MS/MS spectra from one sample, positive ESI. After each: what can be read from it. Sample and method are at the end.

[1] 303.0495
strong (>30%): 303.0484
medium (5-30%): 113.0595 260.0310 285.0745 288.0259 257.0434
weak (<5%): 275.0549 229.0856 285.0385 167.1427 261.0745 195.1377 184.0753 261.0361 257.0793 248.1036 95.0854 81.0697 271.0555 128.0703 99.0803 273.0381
The ion is C15H11O7+. Retention 4.2 min.

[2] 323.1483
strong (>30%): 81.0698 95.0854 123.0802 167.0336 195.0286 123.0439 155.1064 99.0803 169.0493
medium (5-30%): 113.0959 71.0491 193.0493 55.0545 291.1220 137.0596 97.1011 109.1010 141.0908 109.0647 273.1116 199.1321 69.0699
Tentatively COC1CCCC(C)OC(=O)Cc2cc(O)cc(O)c2C(=O)C1 (C17H22O6, [M+H]+). Estimated probability 0.58. Retention 4.2 min.
Peak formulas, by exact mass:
55.0545 = C4H7+
69.0699 = C5H9+
71.0491 = C4H7O+
81.0698 = C6H9+
95.0854 = C7H11+
97.1011 = C7H13+
99.0803 = C6H11O+
109.0647 = C7H9O+
109.1010 = C8H13+
113.0959 = C7H13O+
123.0439 = C7H7O2+
123.0802 = C8H11O+
137.0596 = C8H9O2+ (loss of C9H14O4)
141.0908 = C8H13O2+ (loss of C9H10O4)
155.1064 = C9H15O2+ (loss of C8H8O4)
167.0336 = C8H7O4+ (loss of C9H16O2)
169.0493 = C8H9O4+ (loss of C9H14O2)
193.0493 = C10H9O4+ (loss of C7H14O2)
195.0286 = C9H7O5+ (loss of C8H16O)
199.1321 = C11H19O3+ (loss of C6H4O3)
273.1116 = C16H17O4+ (loss of CH6O2)
291.1220 = C16H19O5+ (loss of CH4O)
Structure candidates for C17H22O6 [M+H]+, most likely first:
COC1CCCC(C)OC(=O)Cc2cc(O)cc(O)c2C(=O)C1: 0.58
COC1CCC(=O)c2c(O)cc(O)cc2CC(=O)OC(C)CC1: 0.05
something else: 0.37

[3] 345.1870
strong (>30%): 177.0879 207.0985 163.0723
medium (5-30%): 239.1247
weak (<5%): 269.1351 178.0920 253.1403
Ion formula probably C13H25N6O5+. Another ion of the same compound would help confirm this. Estimated probability 0.82. Retention 4.3 min.
Peak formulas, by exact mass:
163.0723 = C6H7N6+ (loss of C7H18O5)
177.0879 = C7H9N6+ (loss of C6H16O5)
239.1247 = C9H15N6O2+ (loss of C4H10O3)
269.1351 = C10H17N6O3+ (loss of C3H8O2)

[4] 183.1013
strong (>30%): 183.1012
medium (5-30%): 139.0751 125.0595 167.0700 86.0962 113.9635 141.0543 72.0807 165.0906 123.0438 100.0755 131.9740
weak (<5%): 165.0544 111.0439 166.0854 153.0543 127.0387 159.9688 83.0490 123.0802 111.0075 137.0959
Precursor loses H2O to 165.0906, C3H6 to 141.0543, C4H8 to 127.0387, C2H4O2 to 123.0802. Low-mass fragments fit 153.0543 C8H9O3+, 141.0543 C7H9O3+, 137.0959 C9H13O+, 127.0387 C6H7O3+, 125.0595 C7H9O2+, 123.0802 C8H11O+, 123.0438 C7H7O2+, 111.0439 C6H7O2+, 111.0075 C5H3O3+, 83.0490 C5H7O+, 72.0807 C4H10N+. Retention 4.2 min.

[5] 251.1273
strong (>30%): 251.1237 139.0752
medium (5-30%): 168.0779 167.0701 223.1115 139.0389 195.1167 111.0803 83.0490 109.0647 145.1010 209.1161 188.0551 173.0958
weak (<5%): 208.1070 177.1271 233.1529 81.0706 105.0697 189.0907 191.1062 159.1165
Precursor loses C2H2O to 209.1161, C2H4O2 to 191.1062, C2H2O3 to 177.1271, C6H10O4 to 105.0697. Candidate ion formulas, none certain: C14H19O4+, score 0.89. If right, neutral C14H18O4, [M+H]+. If C14H19O4+: assigned ions: 209.1161 C12H17O3+, 191.1062 C12H15O2+, 189.0907 C12H13O2+, 177.1271 C12H17O+, 173.0958 C12H13O+, 167.0701 C9H11O3+, 159.1165 C12H15+, 145.1010 C11H13+, 139.0752 C8H11O2+, 139.0389 C7H7O3+, 111.0803 C7H11O+, 109.0647 C7H9O+, 105.0697 C8H9+, 83.0490 C5H7O+, 81.0706 C6H9+. Retention 4.3 min.

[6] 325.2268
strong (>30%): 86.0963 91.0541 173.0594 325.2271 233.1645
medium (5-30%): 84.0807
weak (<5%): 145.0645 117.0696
Likely Denatonium, CC[N+](CC)(CC(=O)Nc1c(C)cccc1C)Cc1ccccc1 (C21H29N2O, [M]+). Estimated probability 0.87. Retention 4.3 min.
Peak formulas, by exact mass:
84.0807 = C5H10N+
86.0963 = C5H12N+
91.0541 = C7H7+ benzyl/tropylium
117.0696 = C9H9+
145.0645 = C10H9O+ (loss of C11H20N2)
233.1645 = C14H21N2O+ (loss of C7H8)
325.2271 = C21H29N2O+ precursor
Structure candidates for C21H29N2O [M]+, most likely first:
Denatonium, CC[N+](CC)(CC(=O)Nc1c(C)cccc1C)Cc1ccccc1: 0.87
something else: 0.13

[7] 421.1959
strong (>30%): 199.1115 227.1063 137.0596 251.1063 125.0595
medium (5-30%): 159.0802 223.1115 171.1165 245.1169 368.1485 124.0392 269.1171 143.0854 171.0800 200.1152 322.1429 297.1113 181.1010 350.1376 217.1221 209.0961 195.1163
Candidate ion formulas, none certain: C21H29N2O7+, score 0.54. If C21H29N2O7+: fragments: 368.1485 C21H22NO5+, 350.1376 C21H20NO4+, 322.1429 C20H20NO3+, 297.1113 C18H17O4+, 269.1171 C17H17O3+, 245.1169 C15H17O3+, 227.1063 C15H15O2+, 223.1115 C16H15O+, 217.1221 C14H17O2+, 209.0961 C15H13O+, 199.1115 C14H15O+, 195.1163 C15H15+, 181.1010 C14H13+, 171.1165 C13H15+, 171.0800 C12H11O+, 159.0802 C11H11O+, 143.0854 C11H11+, 137.0596 C8H9O2+, 125.0595 C7H9O2+, 124.0392 C6H6NO2+. Retention 4.2 min.

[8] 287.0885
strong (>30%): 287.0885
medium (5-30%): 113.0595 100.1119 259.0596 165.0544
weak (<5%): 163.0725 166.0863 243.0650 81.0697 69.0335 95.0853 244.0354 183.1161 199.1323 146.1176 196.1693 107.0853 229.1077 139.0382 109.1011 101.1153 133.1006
Ion formula probably C14H16NaO5+. Estimated probability 0.59. Retention 4.2 min.
Peak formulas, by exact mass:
69.0335 = C4H5O+
81.0697 = C6H9+
95.0853 = C7H11+ (loss of C7H5NaO5)
107.0853 = C8H11+ (loss of C6H5NaO5)
109.1011 = C8H13+ (loss of C6H3NaO5)
113.0595 = C6H9O2+ (loss of C8H7NaO3)
133.1006 = C10H13+ (loss of C4H3NaO5)
139.0382 = C7H7O3+ (loss of C7H9NaO2)
163.0725 = C8H12NaO2+ (loss of C6H4O3)
165.0544 = C9H9O3+ (loss of C5H7NaO2)
287.0885 = C14H16NaO5+ precursor

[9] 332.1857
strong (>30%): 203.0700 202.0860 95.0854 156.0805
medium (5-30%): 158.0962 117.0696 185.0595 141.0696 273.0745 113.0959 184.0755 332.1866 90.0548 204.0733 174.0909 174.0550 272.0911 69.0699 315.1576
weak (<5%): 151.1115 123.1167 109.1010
Ion formula probably C19H26NO4+. This scan alone may not settle the call. Estimated probability 0.66. Retention 4.3 min.
Peak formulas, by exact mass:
69.0699 = C5H9+
90.0548 = C3H8NO2+
95.0854 = C7H11+
113.0959 = C7H13O+
117.0696 = C9H9+
123.1167 = C9H15+
141.0696 = C11H9+ (loss of C8H17NO4)
151.1115 = C10H15O+ (loss of C9H11NO3)
156.0805 = C11H10N+ (loss of C8H16O4)
158.0962 = C11H12N+ (loss of C8H14O4)
174.0550 = C10H8NO2+ (loss of C9H18O2)
174.0909 = C11H12NO+ (loss of C8H14O3)
184.0755 = C12H10NO+ (loss of C7H16O3)
185.0595 = C12H9O2+ (loss of C7H17NO2)
202.0860 = C12H12NO2+ (loss of C7H14O2)
203.0700 = C12H11O3+ (loss of C7H15NO)
315.1576 = C19H23O4+ (loss of NH3)
332.1866 = C19H26NO4+ precursor

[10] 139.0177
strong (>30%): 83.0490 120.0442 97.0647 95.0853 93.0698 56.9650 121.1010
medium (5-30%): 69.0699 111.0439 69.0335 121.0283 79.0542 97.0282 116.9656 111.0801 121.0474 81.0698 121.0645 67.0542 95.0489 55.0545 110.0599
Reads as calcium adduct ion (CaC4H7N2O+). This scan alone may not settle the call. Estimated probability 0.77. Retention 4.2 min.

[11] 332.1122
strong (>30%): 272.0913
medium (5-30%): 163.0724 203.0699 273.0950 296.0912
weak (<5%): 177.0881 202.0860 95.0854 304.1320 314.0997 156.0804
Ion formula probably C17H18NO6+. Estimated probability 0.81. Retention 4.3 min.
Peak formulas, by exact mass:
95.0854 = C7H11+
202.0860 = C12H12NO2+ (loss of C5H6O4)
203.0699 = C12H11O3+ (loss of C5H7NO3)
272.0913 = C15H14NO4+ (loss of C2H4O2)
296.0912 = C17H14NO4+ (loss of 2 H2O)

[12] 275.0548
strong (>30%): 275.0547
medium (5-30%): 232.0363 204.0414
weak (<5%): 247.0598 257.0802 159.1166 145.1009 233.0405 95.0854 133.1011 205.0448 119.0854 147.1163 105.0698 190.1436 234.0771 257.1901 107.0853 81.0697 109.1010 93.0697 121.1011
Ion formula probably C14H11O6+. Estimated probability 0.88. Retention 4.3 min.
Peak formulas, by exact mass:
204.0414 = C11H8O4+•
232.0363 = C12H8O5+•
247.0598 = C13H11O5+ (loss of CO)
275.0547 = C14H11O6+ precursor
Structure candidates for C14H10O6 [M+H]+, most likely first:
COc1cc(O)c2c(c1O)C(=O)c1oc(C)cc1C2=O: 0.04
COC1=CC(=O)C(C2=CC(=O)C(OC)=CC2=O)=CC1=O: 0.03
COC1=CC(=O)c2c(c(O)c3coc(C)c3c2O)C1=O (in silico): 0.03
something else: 0.90

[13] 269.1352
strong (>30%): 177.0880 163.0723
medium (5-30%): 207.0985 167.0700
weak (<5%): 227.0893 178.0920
Candidate ion formulas, none certain: C12H22NaO5+, score 0.12. Retention 4.4 min.

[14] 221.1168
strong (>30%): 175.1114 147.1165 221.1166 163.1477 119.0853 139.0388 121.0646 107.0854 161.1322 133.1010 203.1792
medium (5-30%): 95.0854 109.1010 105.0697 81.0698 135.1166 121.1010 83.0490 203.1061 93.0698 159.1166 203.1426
Likely formula C13H16O3 ([M+H]+, ion C13H17O3+). Estimated probability 0.78. Retention 4.1 min.
Peak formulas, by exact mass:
81.0698 = C6H9+ (loss of C7H8O3)
83.0490 = C5H7O+ (loss of C8H10O2)
93.0698 = C7H9+ (loss of C6H8O3)
95.0854 = C7H11+ (loss of C6H6O3)
105.0697 = C8H9+ (loss of C5H8O3)
107.0854 = C8H11+ (loss of C5H6O3)
109.1010 = C8H13+ (loss of C5H4O3)
119.0853 = C9H11+ (loss of C4H6O3)
121.0646 = C8H9O+ (loss of C5H8O2)
121.1010 = C9H13+ (loss of C4H4O3)
133.1010 = C10H13+ (loss of C3H4O3)
135.1166 = C10H15+ (loss of C3H2O3)
139.0388 = C7H7O3+ (loss of C6H10)
147.1165 = C11H15+ (loss of C2H2O3)
159.1166 = C12H15+ (loss of CH2O3)
175.1114 = C12H15O+ (loss of CH2O2)
203.1061 = C13H15O2+ (loss of H2O)
221.1166 = C13H17O3+ precursor

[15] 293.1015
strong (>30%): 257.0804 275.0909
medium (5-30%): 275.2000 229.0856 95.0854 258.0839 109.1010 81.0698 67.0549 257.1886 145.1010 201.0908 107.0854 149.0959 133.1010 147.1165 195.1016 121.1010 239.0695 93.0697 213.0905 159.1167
Tentatively Altenuene, COc1cc(O)c2c(c1)C1=CC(O)C(O)CC1(C)OC2=O or a related isomer (C15H16O6, [M+H]+). Estimated probability 0.66. Retention 4.3 min.
Peak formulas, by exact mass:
67.0549 = C5H7+
81.0698 = C6H9+
93.0697 = C7H9+
95.0854 = C7H11+ (loss of C8H6O6)
107.0854 = C8H11+ (loss of C7H6O6)
109.1010 = C8H13+ (loss of C7H4O6)
121.1010 = C9H13+ (loss of C6H4O6)
133.1010 = C10H13+ (loss of C5H4O6)
145.1010 = C11H13+ (loss of C4H4O6)
147.1165 = C11H15+ (loss of C4H2O6)
149.0959 = C10H13O+ (loss of C5H4O5)
159.1167 = C12H15+ (loss of C3H2O6)
195.1016 = C11H15O3+ (loss of C4H2O3)
201.0908 = C13H13O2+ (loss of C2H4O4)
213.0905 = C14H13O2+ (loss of CH4O4)
229.0856 = C14H13O3+ (loss of CH2O2 + H2O)
239.0695 = C15H11O3+ (loss of 3 H2O)
257.0804 = C15H13O4+ (loss of 2 H2O)
275.0909 = C15H15O5+ (loss of H2O)
Structure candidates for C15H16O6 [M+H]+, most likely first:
Altenuene, COc1cc(O)c2c(c1)C1=CC(O)C(O)CC1(C)OC2=O: 0.37
something else: 0.63

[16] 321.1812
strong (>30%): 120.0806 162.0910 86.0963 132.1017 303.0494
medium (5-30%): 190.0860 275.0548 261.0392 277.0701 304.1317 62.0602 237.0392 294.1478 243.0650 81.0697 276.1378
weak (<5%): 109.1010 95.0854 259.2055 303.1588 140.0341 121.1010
Tentatively CC(=O)NC(Cc1ccccc1)C(=O)NC(CC(C)C)C(=O)O or a related isomer (C17H24N2O4, [M+H]+). Likely class: Carboxylic acids and derivatives. Estimated probability 0.52. Retention 4.3 min.
Peak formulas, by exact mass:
62.0602 = C2H8NO+
81.0697 = C6H9+
86.0963 = C5H12N+
95.0854 = C7H11+
109.1010 = C8H13+
120.0806 = C8H10N+
121.1010 = C9H13+
132.1017 = C6H14NO2+ (loss of C11H11NO2)
140.0341 = C6H6NO3+ (loss of C11H19NO)
162.0910 = C10H12NO+ (loss of C7H13NO3)
190.0860 = C11H12NO2+ (loss of C6H13NO2)
Structure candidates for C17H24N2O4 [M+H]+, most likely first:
CC(=O)NC(Cc1ccccc1)C(=O)NC(CC(C)C)C(=O)O: 0.34
CCC(C)C(NC(=O)C(Cc1ccccc1)NC(C)=O)C(=O)O (in silico): 0.03
2-[[(2S)-2-acetamido-3-phenylpropanoyl]amino]hexanoic acid, CCCCC(NC(=O)C(Cc1ccccc1)NC(C)=O)C(=O)O: 0.03
something else: 0.60

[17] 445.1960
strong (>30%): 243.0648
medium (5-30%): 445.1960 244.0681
Ion formula probably C23H29N2O7+. Estimated probability 0.60. Retention 4.3 min.
Peak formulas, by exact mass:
243.0648 = C14H11O4+
445.1960 = C23H29N2O7+ precursor

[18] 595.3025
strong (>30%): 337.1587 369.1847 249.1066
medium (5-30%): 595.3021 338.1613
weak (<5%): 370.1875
Candidate ion formulas, none certain: C30H47N2O8S+, score 0.15. Retention 4.2 min.

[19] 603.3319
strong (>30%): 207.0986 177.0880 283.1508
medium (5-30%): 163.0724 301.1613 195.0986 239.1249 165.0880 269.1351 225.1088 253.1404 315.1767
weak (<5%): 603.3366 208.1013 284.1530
Candidate ion formulas, none certain: C28H52NaO12+, score 0.10. Retention 4.3 min.

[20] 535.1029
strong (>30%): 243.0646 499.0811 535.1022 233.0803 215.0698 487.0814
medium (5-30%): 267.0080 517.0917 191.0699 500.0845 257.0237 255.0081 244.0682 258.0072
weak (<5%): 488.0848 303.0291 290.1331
Precursor loses H2O to 517.0917, 2 H2O to 499.0811. Retention 4.3 min.

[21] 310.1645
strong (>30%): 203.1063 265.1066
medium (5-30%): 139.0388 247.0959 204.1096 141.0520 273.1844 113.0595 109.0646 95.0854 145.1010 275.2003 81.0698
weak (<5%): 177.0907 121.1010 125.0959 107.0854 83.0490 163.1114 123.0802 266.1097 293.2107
Likely formula C16H20O5 ([M+NH4]+, ion C16H24NO5+). Estimated probability 0.83. Retention 4.3 min.
Peak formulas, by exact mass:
81.0698 = C6H9+
95.0854 = C7H11+
107.0854 = C8H11+
109.0646 = C7H9O+
113.0595 = C6H9O2+ (loss of C10H15NO3)
121.1010 = C9H13+ (loss of C7H11NO5)
125.0959 = C8H13O+ (loss of C8H11NO4)
139.0388 = C7H7O3+ (loss of C9H17NO2)
145.1010 = C11H13+ (loss of C5H11NO5)
177.0907 = C11H13O2+ (loss of C5H11NO3)
203.1063 = C13H15O2+ (loss of C3H9NO3)
247.0959 = C14H15O4+ (loss of C2H9NO)
265.1066 = C14H17O5+ (loss of C2H7N)

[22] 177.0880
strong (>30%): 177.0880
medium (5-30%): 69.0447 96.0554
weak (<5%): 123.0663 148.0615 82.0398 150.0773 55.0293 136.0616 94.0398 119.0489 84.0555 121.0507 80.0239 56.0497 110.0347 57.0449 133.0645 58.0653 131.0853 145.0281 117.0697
Likely formula C7H8N6 ([M+H]+, ion C7H9N6+). Estimated probability 0.75. Retention 4.3 min.
Peak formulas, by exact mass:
55.0293 = C2H3N2+ (loss of C5H6N4)
56.0497 = C3H6N+ (loss of C4H3N5)
57.0449 = C2H5N2+ (loss of C5H4N4)
69.0447 = C3H5N2+ (loss of C4H4N4)
80.0239 = C3H2N3+ (loss of C4H7N3)
82.0398 = C3H4N3+ (loss of C4H5N3)
84.0555 = C3H6N3+ (loss of C4H3N3)
94.0398 = C4H4N3+ (loss of C3H5N3)
96.0554 = C4H6N3+ (loss of C3H3N3)
121.0507 = C5H5N4+ (loss of C2H4N2)
123.0663 = C5H7N4+ (loss of C2H2N2)
136.0616 = C5H6N5+ (loss of C2H3N)
148.0615 = C6H6N5+ (loss of CH3N)
150.0773 = C6H8N5+ (loss of HCN)
177.0880 = C7H9N6+ precursor

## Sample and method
Sample origin: Alternaria
Instrument: Q Exactive
This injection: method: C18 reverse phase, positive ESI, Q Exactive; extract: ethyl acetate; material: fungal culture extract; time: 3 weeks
Title: Chemical and Genetic Fungal Diversity
